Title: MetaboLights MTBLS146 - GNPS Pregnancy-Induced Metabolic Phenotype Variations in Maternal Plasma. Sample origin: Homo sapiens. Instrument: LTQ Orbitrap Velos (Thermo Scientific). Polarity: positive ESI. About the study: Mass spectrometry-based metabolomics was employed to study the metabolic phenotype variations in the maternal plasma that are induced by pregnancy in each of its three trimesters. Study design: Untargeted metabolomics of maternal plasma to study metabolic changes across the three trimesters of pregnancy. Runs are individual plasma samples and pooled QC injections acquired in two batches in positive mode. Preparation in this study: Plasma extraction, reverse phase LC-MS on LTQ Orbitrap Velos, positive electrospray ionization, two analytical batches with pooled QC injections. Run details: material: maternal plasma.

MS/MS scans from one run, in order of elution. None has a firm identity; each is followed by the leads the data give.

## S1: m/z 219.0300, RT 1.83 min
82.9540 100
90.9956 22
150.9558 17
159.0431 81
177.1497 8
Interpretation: Reads as inorganic or metal-containing ion. A better scan would help confirm this.

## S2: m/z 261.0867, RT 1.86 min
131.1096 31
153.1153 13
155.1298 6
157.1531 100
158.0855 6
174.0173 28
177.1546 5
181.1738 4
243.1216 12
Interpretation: Ion formula C8H18N2NaO4S+; adduct and structure open. A better scan would help confirm this. Much of the strong signal is not assigned to this ion.

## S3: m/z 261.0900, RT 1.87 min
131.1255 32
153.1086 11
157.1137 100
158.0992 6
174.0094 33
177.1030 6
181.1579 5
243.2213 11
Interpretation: Tentative composition C8H18N2NaO4S+. A better scan would help confirm this. Much of the strong signal is not assigned to this ion.

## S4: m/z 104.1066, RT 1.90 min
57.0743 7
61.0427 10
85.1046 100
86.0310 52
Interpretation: Ion formula C5H14NO+; adduct and structure open. A better scan would help confirm this. Much of the strong signal is not assigned to this ion.

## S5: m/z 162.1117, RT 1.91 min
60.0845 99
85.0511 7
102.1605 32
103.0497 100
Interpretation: Tentative composition C7H16NO3+. Much of the strong signal is not assigned to this ion.

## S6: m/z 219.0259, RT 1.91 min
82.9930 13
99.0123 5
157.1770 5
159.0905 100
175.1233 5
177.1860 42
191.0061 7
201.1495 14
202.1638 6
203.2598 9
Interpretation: Reads as inorganic or metal-containing ion. A better scan would help confirm this.

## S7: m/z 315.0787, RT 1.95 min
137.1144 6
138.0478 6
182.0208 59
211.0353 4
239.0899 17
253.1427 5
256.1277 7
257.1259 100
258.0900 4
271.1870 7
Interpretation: Ion formula C10H16N2NaO8+; adduct and structure open. A better scan would help confirm this. Much of the strong signal is not assigned to this ion.

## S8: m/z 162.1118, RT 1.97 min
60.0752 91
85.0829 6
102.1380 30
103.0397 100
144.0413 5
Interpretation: Tentative composition C7H16NO3+. Much of the strong signal is not assigned to this ion.

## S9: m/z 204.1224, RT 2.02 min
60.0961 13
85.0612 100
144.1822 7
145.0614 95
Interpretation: Ion formula C9H18NO4+; adduct and structure open. A better scan would help confirm this. Much of the strong signal is not assigned to this ion.

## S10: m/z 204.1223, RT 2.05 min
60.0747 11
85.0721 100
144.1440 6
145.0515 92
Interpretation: Ion formula C9H18NO4+; adduct and structure open. A better scan would help confirm this. Much of the strong signal is not assigned to this ion.

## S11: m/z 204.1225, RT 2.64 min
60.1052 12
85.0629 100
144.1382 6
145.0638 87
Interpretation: Tentative composition C9H18NO4+. A better scan would help confirm this. Much of the strong signal is not assigned to this ion.

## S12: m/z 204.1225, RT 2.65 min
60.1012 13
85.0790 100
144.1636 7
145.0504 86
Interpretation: Tentative composition C9H18NO4+. A better scan would help confirm this. Much of the strong signal is not assigned to this ion.

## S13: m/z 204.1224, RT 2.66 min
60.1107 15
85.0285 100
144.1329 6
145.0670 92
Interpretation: Tentative composition C9H18NO4+. A better scan would help confirm this. Much of the strong signal is not assigned to this ion.

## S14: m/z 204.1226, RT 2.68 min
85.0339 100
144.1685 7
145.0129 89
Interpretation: Tentative composition C9H18NO4+. A better scan would help confirm this. Much of the strong signal is not assigned to this ion.

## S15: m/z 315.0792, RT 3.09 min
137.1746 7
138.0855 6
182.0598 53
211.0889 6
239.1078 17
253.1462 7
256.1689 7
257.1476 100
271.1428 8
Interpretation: Tentative composition C10H16N2NaO8+. A better scan would help confirm this. Much of the strong signal is not assigned to this ion.

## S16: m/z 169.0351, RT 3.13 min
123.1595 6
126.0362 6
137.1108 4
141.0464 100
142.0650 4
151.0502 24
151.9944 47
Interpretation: Tentative composition C5H5N4O3+. A better scan would help confirm this. Much of the strong signal is not assigned to this ion.

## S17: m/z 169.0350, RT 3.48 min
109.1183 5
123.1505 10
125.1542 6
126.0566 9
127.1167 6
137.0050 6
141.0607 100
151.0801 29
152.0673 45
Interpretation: Ion formula C5H5N4O3+; adduct and structure open. A better scan would help confirm this. Much of the strong signal is not assigned to this ion.

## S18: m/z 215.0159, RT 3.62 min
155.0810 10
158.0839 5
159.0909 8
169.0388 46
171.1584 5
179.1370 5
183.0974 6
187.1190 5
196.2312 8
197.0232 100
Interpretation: Tentative composition C6H8NaO7+. A better scan would help confirm this. Much of the strong signal is not assigned to this ion.

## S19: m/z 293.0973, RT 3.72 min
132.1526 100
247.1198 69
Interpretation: Tentative composition C10H17N2O8+. Another ion of the same compound would help confirm this. Much of the strong signal is not assigned to this ion.

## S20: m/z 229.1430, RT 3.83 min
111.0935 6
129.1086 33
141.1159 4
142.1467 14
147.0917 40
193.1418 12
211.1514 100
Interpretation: Ion formula C12H21O4+; adduct and structure open. A better scan would help confirm this. Much of the strong signal is not assigned to this ion.

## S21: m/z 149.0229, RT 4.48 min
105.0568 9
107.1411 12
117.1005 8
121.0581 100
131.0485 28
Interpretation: Tentative composition C8H5O3+. A better scan would help confirm this. Much of the strong signal is not assigned to this ion.

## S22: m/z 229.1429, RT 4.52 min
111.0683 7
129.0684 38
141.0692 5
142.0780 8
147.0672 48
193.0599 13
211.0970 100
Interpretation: Tentative composition C12H21O4+. A better scan would help confirm this. Much of the strong signal is not assigned to this ion.

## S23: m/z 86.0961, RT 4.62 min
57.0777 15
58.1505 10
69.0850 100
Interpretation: Tentative composition C5H12N+. A better scan would help confirm this. Much of the strong signal is not assigned to this ion.

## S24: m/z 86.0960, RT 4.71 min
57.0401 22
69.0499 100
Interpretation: Tentative composition C5H12N+. Much of the strong signal is not assigned to this ion.

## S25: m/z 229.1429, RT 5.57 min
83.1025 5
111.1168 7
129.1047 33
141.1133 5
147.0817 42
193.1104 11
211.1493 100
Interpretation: Tentative composition C12H21O4+. A better scan would help confirm this. Much of the strong signal is not assigned to this ion.

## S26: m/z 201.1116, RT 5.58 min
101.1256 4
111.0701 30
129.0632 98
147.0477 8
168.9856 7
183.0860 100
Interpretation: Tentative composition C10H17O4+. A better scan would help confirm this. Much of the strong signal is not assigned to this ion.

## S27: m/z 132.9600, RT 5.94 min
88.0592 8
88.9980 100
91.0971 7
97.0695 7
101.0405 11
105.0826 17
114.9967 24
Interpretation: Reads as inorganic or metal-containing ion. A better scan would help confirm this.

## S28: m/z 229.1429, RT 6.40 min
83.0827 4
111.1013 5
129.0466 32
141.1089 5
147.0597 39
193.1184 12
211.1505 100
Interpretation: Ion formula C12H21O4+; adduct and structure open. A better scan would help confirm this. Much of the strong signal is not assigned to this ion.

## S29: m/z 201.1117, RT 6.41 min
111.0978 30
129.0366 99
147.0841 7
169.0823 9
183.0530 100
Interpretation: Tentative composition C10H17O4+. A better scan would help confirm this. Much of the strong signal is not assigned to this ion.

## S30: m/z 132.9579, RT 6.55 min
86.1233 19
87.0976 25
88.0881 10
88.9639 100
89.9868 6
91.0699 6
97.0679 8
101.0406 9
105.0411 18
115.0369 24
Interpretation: Reads as inorganic or metal-containing ion. A better scan would help confirm this.

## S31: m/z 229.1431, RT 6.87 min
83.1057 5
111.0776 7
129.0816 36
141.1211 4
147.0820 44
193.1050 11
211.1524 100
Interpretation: Tentative composition C12H21O4+. A better scan would help confirm this. Much of the strong signal is not assigned to this ion.

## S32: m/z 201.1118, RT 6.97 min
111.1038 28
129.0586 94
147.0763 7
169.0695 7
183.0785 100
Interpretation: Tentative composition C10H17O4+. A better scan would help confirm this. Much of the strong signal is not assigned to this ion.

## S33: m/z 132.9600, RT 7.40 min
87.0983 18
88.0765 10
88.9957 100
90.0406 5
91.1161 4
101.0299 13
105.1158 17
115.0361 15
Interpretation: Reads as inorganic or metal-containing ion. A better scan would help confirm this.

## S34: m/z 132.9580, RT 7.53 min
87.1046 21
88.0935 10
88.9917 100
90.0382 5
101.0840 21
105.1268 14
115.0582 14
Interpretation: Reads as inorganic or metal-containing ion. A better scan would help confirm this.
